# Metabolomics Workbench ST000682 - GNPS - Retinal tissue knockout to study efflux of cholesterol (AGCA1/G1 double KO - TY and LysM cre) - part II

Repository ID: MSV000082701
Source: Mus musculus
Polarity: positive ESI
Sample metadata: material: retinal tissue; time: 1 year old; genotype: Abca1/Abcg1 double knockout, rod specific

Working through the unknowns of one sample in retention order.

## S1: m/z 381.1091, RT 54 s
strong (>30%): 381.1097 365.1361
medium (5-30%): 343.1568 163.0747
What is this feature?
Tentative composition C20H22KO5+. This ion alone may not settle the call. Much of the strong signal is not assigned to this ion.

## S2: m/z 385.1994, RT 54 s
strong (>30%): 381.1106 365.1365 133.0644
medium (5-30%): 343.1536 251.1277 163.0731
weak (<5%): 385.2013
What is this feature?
Tentative composition C23H29O5+. Much of the strong signal is not assigned to this ion.

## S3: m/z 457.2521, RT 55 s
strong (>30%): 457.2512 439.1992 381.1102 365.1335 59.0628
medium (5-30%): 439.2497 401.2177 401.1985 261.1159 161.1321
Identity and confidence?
Fragments with one fitting formula: 161.1321 C12H17+.

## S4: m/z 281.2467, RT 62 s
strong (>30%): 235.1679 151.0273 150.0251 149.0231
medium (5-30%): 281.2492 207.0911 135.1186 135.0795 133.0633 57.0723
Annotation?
Tentative composition C18H33O2+. This ion alone may not settle the call. Much of the strong signal is not assigned to this ion.

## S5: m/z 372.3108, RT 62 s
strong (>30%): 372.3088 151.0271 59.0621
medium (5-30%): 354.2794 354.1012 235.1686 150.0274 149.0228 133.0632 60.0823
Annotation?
Tentative composition C21H42NO4+. Much of the strong signal is not assigned to this ion.

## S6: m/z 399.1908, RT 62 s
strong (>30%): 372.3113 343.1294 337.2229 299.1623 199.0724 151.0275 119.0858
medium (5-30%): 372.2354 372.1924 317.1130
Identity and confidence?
Tentative composition C22H27N2O5+.

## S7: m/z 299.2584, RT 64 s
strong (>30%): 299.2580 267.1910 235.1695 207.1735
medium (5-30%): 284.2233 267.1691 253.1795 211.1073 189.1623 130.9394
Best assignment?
Tentative composition C18H35O3+. Much of the strong signal is not assigned to this ion.

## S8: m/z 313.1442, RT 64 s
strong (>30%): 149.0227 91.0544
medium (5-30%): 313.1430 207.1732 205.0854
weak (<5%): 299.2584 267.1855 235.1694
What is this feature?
Likely Benzyl butyl phthalate, CCCCOC(=O)c1ccccc1C(=O)OCc1ccccc1 or a close isomer (C19H20O4, [M+H]+). Class: Benzene and substituted derivatives.
Possible structures for C19H20O4 [M+H]+ (probability): Benzyl butyl phthalate, CCCCOC(=O)c1ccccc1C(=O)OCc1ccccc1: 45% | none of these: 55%

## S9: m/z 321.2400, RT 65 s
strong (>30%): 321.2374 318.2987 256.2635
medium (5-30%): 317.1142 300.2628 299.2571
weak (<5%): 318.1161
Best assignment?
Ion formula C18H34NaO3+; adduct and structure open. This ion alone may not settle the call. Much of the strong signal is not assigned to this ion.

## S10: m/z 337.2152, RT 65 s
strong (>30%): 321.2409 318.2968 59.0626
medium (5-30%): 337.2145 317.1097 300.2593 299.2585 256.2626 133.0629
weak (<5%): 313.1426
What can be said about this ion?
Tentative composition C18H34KO3+. This ion alone may not settle the call. Much of the strong signal is not assigned to this ion.

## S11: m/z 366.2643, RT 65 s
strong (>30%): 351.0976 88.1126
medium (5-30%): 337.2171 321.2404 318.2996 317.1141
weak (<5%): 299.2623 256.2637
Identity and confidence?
Tentative composition C21H36NO4+. A better scan would help confirm this.

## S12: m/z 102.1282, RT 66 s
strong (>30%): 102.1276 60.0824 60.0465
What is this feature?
Tentative composition C6H16N+. Much of the strong signal is not assigned to this ion.

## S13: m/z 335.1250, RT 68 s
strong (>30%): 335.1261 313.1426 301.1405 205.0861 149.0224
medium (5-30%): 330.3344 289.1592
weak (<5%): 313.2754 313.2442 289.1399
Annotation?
Ion formula C16H24KO5+; adduct and structure open. This ion alone may not settle the call.

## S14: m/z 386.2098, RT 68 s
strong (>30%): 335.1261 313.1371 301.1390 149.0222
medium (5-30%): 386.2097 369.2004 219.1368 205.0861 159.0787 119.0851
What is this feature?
Fragments with one fitting formula: 119.0851 C9H11+.

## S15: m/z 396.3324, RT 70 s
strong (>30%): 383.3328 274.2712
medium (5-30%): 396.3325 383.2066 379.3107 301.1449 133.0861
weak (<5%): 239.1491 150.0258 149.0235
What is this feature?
Tentative composition C20H46NO6+. The call may need more than this one scan.

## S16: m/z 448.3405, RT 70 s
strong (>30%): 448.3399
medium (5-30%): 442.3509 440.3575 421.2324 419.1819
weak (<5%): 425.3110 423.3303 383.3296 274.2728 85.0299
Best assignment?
Not annotated.

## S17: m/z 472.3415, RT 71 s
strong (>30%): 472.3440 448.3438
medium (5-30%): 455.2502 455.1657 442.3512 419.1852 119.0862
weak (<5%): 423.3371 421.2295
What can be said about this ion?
Tentative formulas, best first: C29H46NO4+ 0.18. Fragments with one fitting formula: 119.0862 C9H11+.

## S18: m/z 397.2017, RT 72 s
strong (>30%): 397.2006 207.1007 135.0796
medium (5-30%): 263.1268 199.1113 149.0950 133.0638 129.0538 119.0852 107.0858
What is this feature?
Tentative composition C24H29O5+.
Possible structures for C24H30O6 [M+H-H2O]+ (probability): Dimethyldibenzylidene sorbitol, Cc1ccc(C2OC3COC(c4ccc(C)c(C)c4)OC3C(C(O)CO)O2)cc1C: 10% | Cc1cc(C)cc(C2OC3COC(c4cc(C)cc(C)c4)OC3C(C(O)CO)O2)c1: 3% | none of these: 87%

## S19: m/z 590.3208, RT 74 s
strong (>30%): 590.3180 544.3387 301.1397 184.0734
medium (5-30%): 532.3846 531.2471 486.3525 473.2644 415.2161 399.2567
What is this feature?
Tentative composition C30H50NNaO7P+. A better scan would help confirm this.

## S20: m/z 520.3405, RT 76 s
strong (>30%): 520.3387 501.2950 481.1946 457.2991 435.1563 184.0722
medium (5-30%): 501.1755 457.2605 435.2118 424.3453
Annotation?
Tentative composition C26H51NO7P+.

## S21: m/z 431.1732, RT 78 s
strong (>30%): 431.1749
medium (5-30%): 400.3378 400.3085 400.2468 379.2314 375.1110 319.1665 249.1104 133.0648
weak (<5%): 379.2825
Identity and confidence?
Precursor loses C4H8 to 375.1110.

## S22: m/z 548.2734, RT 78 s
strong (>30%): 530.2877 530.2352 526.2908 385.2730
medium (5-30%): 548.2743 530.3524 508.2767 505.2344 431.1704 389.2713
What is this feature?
Ion formula C27H44NNaO7P+; adduct and structure open. This ion alone may not settle the call.

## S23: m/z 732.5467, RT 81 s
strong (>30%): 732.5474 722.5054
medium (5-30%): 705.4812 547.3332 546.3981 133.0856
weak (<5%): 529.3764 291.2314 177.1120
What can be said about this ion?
Likely formula C36H74O13 ([M+NH4]+, ion C36H78NO13+).

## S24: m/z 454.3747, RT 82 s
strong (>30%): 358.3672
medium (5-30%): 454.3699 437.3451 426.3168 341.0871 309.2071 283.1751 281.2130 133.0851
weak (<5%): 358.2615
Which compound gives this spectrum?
Unknown.

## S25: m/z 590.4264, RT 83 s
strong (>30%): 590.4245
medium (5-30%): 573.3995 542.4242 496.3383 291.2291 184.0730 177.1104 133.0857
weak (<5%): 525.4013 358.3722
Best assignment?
Tentative composition C31H60NO9+.
Possible structures for C31H56O9 [M+NH4]+ (probability): CCCCCCCCCc1ccc(OCCOCCOCCOCCOCCOCCOCCOCCO)cc1: 39% | none of these: 61%

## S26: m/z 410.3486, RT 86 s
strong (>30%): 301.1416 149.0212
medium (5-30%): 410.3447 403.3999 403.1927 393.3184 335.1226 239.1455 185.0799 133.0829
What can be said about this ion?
Tentative composition C21H48NO6+. A better scan would help confirm this. Much of the strong signal is not assigned to this ion.

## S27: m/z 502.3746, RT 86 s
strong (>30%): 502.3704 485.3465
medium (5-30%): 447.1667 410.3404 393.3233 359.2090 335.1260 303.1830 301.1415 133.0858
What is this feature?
Precursor loses NH3 to 485.3465.

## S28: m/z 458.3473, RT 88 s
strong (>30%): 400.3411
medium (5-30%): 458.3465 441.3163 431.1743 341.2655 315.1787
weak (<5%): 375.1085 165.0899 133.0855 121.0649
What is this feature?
Tentative formulas, best first: C25H48NO6+ 0.39.

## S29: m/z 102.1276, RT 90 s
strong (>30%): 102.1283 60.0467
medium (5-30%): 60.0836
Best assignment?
Tentative composition C6H16N+. Much of the strong signal is not assigned to this ion.

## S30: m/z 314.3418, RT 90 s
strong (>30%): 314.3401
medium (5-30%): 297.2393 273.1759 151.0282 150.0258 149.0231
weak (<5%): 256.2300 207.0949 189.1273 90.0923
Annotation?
Tentative composition C20H44NO+. Possibly formed in the source.

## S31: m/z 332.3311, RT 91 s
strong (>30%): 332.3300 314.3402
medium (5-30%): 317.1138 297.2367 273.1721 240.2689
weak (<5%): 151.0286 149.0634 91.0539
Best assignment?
Tentative composition C23H42N+. Much of the strong signal is not assigned to this ion.

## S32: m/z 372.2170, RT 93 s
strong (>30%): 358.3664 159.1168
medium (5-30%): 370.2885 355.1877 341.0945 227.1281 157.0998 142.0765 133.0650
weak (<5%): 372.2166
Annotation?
Likely formula C22H26O4 ([M+NH4]+, ion C22H30NO4+). Much of the strong signal is not assigned to this ion.

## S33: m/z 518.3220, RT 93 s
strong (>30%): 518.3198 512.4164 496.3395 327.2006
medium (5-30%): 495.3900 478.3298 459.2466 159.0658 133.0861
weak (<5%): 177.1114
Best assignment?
Ion formula C24H50NNaO7P+; adduct and structure open. Much of the strong signal is not assigned to this ion.

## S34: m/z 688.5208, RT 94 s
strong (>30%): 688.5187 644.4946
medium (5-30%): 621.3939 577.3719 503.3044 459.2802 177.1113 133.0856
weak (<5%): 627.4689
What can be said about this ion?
Tentative composition C34H74NO12+. A better scan would help confirm this.
